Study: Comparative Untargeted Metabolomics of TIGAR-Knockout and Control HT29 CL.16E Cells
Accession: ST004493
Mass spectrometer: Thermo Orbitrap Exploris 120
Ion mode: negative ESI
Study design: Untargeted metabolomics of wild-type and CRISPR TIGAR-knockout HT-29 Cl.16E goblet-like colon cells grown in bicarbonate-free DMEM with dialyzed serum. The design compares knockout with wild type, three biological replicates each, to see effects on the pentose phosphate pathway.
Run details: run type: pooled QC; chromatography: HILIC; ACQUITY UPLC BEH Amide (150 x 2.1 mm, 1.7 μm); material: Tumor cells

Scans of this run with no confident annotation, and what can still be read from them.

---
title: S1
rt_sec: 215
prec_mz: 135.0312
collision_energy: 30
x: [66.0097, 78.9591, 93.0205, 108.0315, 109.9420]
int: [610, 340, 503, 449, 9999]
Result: Ion formula probably C5H3N4O-. The spectrum may be mixed.

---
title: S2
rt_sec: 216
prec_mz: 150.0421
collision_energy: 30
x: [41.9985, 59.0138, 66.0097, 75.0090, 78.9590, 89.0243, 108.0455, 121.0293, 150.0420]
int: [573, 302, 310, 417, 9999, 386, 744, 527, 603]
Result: Ion formula probably C5H4N5O-. This spectrum alone may not be enough to confirm it. Some main peaks are unassigned, so the spectrum may be mixed.

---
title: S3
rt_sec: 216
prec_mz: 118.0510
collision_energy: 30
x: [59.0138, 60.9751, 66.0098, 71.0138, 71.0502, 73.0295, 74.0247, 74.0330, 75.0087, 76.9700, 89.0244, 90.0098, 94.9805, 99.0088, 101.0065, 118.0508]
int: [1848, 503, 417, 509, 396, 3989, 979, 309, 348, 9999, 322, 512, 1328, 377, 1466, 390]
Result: Mass differences fit CH3NO to 73.0295. Ion formula probably C4H8NO3-. Some main peaks are unassigned, so the spectrum may be mixed. The spectrum may be mixed.

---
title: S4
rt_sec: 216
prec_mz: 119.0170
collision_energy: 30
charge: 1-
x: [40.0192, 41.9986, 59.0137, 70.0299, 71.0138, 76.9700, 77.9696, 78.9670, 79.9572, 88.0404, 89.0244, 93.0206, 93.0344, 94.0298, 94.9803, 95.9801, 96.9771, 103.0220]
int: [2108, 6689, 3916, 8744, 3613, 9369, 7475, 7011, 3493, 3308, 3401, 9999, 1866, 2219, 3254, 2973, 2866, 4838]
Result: Mass differences fit C3H6 to 76.9700, CH4S to 71.0138. By mass alone: 71.0138 C3H3O2-, 59.0137 C2H3O2-, 40.0192 C2H2N-.

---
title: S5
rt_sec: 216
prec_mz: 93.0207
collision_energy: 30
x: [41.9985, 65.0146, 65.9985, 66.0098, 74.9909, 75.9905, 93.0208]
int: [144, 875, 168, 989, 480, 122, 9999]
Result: Mass differences fit HCN to 66.0098. C3HN4-; most likely C3H2N4 as [M-H]-. No structure assigned.

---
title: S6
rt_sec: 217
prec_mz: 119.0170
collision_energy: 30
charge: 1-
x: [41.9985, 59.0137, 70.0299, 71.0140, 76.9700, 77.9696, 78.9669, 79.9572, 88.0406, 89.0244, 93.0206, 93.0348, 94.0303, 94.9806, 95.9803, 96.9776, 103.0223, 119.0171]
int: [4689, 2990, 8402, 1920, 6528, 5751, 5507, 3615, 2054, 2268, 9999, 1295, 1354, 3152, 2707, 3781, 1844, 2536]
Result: Mass differences fit C3H6 to 76.9700, CH4S to 71.0140. By mass alone: 71.0140 C3H3O2-, 59.0137 C2H3O2-.

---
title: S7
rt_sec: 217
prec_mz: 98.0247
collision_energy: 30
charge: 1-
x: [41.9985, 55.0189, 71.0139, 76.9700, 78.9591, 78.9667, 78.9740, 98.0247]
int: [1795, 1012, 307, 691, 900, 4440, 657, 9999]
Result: Mass differences fit HNCO to 55.0189. Ion formula probably C4H4NO2-.

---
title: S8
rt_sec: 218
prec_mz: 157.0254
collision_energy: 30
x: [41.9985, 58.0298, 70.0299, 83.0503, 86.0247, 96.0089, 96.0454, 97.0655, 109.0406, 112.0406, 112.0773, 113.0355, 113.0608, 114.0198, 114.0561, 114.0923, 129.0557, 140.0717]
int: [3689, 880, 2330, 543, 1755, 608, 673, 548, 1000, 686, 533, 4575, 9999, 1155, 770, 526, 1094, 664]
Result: Mass differences fit CO2 to 113.0355. Ion formula probably C5H5N2O4-. Confidence 0.82. The spectrum may be mixed.

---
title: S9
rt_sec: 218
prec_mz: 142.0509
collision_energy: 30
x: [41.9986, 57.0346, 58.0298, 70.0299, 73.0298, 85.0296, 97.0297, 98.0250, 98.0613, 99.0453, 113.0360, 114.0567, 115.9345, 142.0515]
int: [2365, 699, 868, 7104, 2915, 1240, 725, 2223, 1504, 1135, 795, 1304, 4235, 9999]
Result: Mass differences fit CO to 114.0567, HNCO to 99.0453, CO2 to 98.0613, CH3NO to 97.0297. C6H8NO3-; most likely C6H9NO3 as [M-H]-. No structure assigned. Confidence 0.70.

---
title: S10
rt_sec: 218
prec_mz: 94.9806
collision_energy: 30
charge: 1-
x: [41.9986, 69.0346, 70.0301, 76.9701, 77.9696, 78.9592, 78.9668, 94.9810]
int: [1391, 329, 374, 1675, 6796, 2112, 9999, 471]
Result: Mass differences fit H2O to 76.9701. Ion formula probably CH3O3S-. May be an in-source fragment. Some main peaks are unassigned, so the spectrum may be mixed.

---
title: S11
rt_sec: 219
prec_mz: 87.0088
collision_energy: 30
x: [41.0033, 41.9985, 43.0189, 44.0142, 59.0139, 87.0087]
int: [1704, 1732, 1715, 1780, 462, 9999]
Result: Mass differences fit CO to 59.0139, CO2 to 43.0189, CH2O2 to 41.0033. Ion formula C3H3O3-; adduct and structure open. Confidence 0.99.

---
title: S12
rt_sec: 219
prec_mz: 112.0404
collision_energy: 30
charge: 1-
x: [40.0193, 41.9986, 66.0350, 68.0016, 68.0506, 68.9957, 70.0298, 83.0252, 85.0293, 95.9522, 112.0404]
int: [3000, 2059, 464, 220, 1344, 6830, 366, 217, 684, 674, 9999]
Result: Mass differences fit HCN to 85.0293, CO2 to 68.0506. Ion formula C5H6NO2-; adduct and structure open. Confidence 0.97.

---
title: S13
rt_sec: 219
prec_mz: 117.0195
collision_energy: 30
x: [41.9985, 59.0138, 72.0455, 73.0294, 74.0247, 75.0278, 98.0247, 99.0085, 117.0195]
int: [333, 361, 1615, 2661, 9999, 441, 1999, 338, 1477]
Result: Ion formula C4H5O4-; adduct and structure open. Some main peaks are unassigned, so the spectrum may be mixed. The spectrum may be mixed.

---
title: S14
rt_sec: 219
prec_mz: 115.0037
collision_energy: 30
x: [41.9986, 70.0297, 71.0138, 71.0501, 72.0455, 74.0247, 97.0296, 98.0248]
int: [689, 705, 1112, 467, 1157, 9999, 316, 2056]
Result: Ion formula C4H3O4-; adduct and structure open. The spectrum may be mixed.

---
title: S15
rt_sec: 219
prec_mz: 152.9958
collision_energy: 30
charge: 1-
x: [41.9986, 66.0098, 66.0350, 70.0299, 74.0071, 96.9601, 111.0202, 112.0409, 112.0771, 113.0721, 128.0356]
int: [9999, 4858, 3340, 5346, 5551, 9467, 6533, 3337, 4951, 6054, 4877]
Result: Ion formula probably C3H6O5P-. Another ion of the same compound would help confirm this. Some main peaks are unassigned, so the spectrum may be mixed.
